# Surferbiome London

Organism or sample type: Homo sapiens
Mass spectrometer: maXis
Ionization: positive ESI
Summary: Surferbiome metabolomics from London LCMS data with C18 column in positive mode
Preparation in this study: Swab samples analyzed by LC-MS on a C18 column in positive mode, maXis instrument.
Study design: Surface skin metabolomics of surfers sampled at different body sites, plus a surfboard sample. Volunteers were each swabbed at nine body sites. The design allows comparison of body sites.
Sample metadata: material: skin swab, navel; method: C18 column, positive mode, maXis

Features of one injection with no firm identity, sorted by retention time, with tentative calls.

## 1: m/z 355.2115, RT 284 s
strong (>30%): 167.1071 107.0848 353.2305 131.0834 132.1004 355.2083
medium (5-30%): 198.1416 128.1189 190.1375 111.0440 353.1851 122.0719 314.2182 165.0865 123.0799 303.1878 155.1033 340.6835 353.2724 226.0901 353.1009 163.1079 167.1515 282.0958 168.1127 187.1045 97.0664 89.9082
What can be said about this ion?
Ion formula probably C19H31O6+. The call may need more than this one scan. Some main peaks are unassigned, so the spectrum may be mixed.

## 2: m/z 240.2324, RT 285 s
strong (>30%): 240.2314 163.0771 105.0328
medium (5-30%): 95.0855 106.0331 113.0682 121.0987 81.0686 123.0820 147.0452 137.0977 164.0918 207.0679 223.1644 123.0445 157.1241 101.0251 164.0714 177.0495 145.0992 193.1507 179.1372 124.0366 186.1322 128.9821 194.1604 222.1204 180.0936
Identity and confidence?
Ion formula probably C15H30NO+.

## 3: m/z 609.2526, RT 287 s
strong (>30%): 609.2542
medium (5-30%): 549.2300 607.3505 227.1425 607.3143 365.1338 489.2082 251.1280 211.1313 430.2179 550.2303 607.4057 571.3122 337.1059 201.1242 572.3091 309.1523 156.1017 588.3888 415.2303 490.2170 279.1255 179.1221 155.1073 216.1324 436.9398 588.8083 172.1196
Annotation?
Precursor loses C2H4O2 to 549.2300. Small ions: 156.1017 C8H14NO2+.

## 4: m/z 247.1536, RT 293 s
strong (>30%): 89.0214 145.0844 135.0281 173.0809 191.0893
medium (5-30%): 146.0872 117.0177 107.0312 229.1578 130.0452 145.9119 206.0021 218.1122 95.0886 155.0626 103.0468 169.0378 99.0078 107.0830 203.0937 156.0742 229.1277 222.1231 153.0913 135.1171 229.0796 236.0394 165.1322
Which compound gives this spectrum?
Ion formula probably C12H23O5+. Some main peaks are unassigned, so the spectrum may be mixed.

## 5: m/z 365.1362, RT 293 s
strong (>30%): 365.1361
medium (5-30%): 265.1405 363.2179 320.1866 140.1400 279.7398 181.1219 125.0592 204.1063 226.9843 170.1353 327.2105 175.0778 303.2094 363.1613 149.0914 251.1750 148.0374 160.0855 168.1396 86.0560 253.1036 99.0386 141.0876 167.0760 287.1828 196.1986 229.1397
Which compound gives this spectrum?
Ion formula probably C20H22NaO5+. A better scan would help confirm this.

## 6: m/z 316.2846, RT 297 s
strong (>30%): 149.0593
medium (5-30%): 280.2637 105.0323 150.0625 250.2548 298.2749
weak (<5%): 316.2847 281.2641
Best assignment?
Ion formula C18H38NO3+; adduct and structure open. A better scan would help confirm this.

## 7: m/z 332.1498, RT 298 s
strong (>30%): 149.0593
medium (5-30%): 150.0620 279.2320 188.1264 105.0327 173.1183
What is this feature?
Ion formula probably C18H22NO5+. A better scan would help confirm this. Confidence 0.80.
Peaks:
105.0327 C7H5O+
149.0593 C9H9O2+

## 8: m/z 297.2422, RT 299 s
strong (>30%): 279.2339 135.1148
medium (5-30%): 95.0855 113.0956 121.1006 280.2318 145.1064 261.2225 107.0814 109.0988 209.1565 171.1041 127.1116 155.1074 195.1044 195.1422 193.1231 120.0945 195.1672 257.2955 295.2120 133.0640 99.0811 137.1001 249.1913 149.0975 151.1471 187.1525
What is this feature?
Ion formula C18H33O3+; adduct and structure open.

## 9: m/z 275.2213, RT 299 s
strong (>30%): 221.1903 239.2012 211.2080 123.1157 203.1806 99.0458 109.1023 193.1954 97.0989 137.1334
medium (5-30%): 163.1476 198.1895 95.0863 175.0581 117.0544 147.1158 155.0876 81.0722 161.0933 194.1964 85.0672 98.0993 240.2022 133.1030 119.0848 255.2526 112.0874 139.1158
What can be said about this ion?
Ion formula C15H31O4+; adduct and structure open.

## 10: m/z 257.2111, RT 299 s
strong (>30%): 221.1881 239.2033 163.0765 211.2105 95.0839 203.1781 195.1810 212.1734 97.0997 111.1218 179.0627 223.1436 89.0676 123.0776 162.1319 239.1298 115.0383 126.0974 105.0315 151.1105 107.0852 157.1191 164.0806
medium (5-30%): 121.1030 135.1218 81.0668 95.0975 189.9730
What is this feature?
Ion formula C15H29O3+; adduct and structure open. Some main peaks are unassigned, so the spectrum may be mixed.

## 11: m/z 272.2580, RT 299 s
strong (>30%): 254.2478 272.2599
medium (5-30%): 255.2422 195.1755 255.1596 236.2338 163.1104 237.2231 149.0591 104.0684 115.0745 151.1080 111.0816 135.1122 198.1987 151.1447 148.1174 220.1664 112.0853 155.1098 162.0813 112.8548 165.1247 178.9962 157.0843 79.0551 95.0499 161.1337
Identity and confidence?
Formula candidates: C16H34NO2+, score 0.41.

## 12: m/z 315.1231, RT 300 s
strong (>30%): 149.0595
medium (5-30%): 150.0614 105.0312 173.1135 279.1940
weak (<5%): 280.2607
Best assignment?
C18H19O5+; most likely C18H18O5 as [M+H]+. No structure assigned. A better scan would help confirm this. Confidence 0.74.
Candidates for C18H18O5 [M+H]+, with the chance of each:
0.29 Diethylene glycol dibenzoate, O=C(OCCOCCOC(=O)c1ccccc1)c1ccccc1
0.71 other
Peaks:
149.0595 C9H9O2+

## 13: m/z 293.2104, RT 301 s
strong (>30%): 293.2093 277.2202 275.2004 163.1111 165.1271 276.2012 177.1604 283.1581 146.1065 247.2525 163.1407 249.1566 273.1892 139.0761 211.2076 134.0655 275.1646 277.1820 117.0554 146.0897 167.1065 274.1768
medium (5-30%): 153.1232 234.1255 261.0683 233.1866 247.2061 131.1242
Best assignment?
Ion formula probably C18H29O3+. Some main peaks are unassigned, so the spectrum may be mixed.

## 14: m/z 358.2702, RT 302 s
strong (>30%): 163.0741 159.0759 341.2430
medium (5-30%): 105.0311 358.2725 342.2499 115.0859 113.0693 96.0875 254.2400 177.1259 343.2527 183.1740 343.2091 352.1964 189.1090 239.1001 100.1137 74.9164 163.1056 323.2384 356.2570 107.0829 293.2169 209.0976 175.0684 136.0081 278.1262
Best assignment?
C18H36N3O4+; most likely C18H35N3O4 as [M+H]+. No structure assigned. Likely class: Carboxylic acids and derivatives. Confidence 0.87.
Candidates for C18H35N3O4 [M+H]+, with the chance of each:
0.11 Citrulline-C12:0, CCCCCCCCCCCC(=O)NC(CCCNC(N)=O)C(=O)O (in silico)
0.89 other
Peaks:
105.0311 C5H3N3+•
115.0859 C5H11N2O+
159.0759 C6H11N2O3+
163.0741 C10H11O2+
177.1259 C12H17O+
183.1740 C12H23O+
341.2430 C18H33N2O4+
358.2725 C18H36N3O4+ (precursor)

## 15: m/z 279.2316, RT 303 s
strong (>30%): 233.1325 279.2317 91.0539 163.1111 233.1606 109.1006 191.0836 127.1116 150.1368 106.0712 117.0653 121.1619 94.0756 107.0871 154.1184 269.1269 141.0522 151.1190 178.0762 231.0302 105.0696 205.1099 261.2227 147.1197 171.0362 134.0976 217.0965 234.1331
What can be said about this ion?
Ion formula probably C18H31O2+. Some main peaks are unassigned, so the spectrum may be mixed.

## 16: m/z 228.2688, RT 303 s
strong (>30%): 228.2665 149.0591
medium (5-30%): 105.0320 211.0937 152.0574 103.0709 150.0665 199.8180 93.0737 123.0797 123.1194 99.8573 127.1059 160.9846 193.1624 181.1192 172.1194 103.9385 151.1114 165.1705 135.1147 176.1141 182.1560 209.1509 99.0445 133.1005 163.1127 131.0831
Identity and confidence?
Ion formula probably C15H34N+. Some main peaks are unassigned, so the spectrum may be mixed.

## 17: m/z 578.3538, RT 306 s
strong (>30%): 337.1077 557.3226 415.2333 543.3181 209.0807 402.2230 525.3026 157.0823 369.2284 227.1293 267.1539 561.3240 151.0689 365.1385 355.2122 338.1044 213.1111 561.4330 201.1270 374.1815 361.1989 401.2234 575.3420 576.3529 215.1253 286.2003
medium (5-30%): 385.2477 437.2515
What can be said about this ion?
Ion formula probably C28H52NO11+. A better scan would help confirm this.

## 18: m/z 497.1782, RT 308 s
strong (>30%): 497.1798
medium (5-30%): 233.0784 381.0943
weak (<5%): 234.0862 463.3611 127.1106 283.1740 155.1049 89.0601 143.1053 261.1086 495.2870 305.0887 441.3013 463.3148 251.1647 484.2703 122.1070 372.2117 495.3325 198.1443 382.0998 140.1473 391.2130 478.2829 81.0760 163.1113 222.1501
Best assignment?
Ion formula probably C25H30NaO9+.

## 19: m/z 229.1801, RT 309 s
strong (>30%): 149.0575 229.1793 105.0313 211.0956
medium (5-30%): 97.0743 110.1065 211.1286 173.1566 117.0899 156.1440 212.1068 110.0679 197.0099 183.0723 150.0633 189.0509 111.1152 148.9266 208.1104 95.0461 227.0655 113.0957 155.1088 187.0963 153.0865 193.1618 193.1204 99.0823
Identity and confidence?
Ion formula probably C13H25O3+. A better scan would help confirm this. Some main peaks are unassigned, so the spectrum may be mixed.
